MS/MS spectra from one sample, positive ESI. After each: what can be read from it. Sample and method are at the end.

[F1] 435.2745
305.139:100[C17H21O5+] 193.014:89[C9H5O5+] 435.276:21[C25H39O6+ (precursor)] 323.146:21 211.023:15[C9H7O6+] 315.165:8 119.088:5 216.953:2
Annotation: Ion C25H39O6+, likely [M+H]+ of C25H38O6; structure open. Class: Benzene and substituted derivatives. Estimated probability 0.93. Retention time: 1.2 min.
Possible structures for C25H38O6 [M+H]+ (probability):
2,5-bis(octoxycarbonyl)benzoic acid, CCCCCCCCOC(=O)c1ccc(C(=O)OCCCCCCCC)c(C(=O)O)c1, p=10%
2,5-bis(2-ethylhexoxycarbonyl)benzoic acid, CCCCC(CC)COC(=O)c1ccc(C(=O)OCC(CC)CCCC)c(C(=O)O)c1, p=9%
2,4-Di-(2-ethylhexyl) trimellitate, CCCCC(CC)COC(=O)c1ccc(C(=O)O)c(C(=O)OCC(CC)CCCC)c1, p=6%
3,4-bis(2-ethylhexoxycarbonyl)benzoic acid, CCCCC(CC)COC(=O)c1ccc(C(=O)O)cc1C(=O)OCC(CC)CCCC, p=3%
none of these, p=72%

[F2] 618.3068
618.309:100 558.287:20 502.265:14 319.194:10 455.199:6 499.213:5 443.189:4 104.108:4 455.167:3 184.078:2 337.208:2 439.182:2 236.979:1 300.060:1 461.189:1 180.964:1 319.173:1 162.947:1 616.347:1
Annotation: Losses from the precursor: C2H4O2 to 558.287. Small ions: 104.108 C5H14NO+. Possible markers: 104.108 (choline). Retention time: 1.2 min.

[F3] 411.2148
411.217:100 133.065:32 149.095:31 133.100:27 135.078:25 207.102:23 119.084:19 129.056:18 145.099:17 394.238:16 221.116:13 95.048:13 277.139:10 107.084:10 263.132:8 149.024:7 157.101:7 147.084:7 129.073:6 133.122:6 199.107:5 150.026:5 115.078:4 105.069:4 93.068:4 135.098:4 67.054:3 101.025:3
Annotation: Small ions: 133.122 C7H17O2+, 67.054 C5H7+. Retention time: 1.5 min.

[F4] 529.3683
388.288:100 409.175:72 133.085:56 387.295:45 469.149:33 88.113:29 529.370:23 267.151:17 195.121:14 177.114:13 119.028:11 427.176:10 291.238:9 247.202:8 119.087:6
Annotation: Best ion formula, uncertain: C29H53O8+. Another ion of the same compound would help confirm this. Retention time: 1.5 min.

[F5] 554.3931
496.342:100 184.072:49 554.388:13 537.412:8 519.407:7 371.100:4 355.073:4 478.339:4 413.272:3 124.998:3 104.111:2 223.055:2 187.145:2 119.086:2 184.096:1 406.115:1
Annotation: Formula candidates: C33H52N3O4+ 0.19. Retention time: 1.5 min.

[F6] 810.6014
414.322:100[C23H44NO5+] 397.294:66[C23H41O5+] 271.155:16[C14H23O5+] 496.349:6[C24H50NO9+] 496.330:5[C27H46NO7+] 291.222:3 793.539:3 502.342:2 498.349:2 184.074:2 133.084:2 518.326:2 271.191:2 177.111:1 518.305:1 497.338:1 372.305:1 165.086:1 89.059:1
Annotation: Best ion formula, uncertain: C46H84NO10+. Another ion of the same compound would help confirm this. Estimated probability 0.53. Retention time: 1.6 min.

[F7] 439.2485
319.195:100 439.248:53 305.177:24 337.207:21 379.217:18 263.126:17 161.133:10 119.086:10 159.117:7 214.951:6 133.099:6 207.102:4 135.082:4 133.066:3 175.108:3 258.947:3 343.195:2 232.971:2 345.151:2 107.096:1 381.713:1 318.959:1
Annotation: Small ions: 161.133 C12H17+, 159.117 C12H15+, 119.086 C9H11+. Retention time: 1.8 min.

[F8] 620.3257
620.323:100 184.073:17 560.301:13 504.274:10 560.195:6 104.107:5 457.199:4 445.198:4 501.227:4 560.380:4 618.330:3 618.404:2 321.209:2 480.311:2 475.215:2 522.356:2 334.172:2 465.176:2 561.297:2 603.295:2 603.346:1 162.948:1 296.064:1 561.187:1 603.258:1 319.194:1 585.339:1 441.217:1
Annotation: Losses from the precursor: H3PO4 to 522.356. Small ions: 104.107 C5H14NO+. Possible markers: 104.107 (choline). Retention time: 1.9 min.

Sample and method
Species: Homo sapiens
Study design: Plasma lipidomics of patients with metabolic syndrome across several clinic visits, compared with control subjects. Pooled plasma, experiment pools and lipid standards serve as quality controls.
Material: plasma
Clinical group: control
Data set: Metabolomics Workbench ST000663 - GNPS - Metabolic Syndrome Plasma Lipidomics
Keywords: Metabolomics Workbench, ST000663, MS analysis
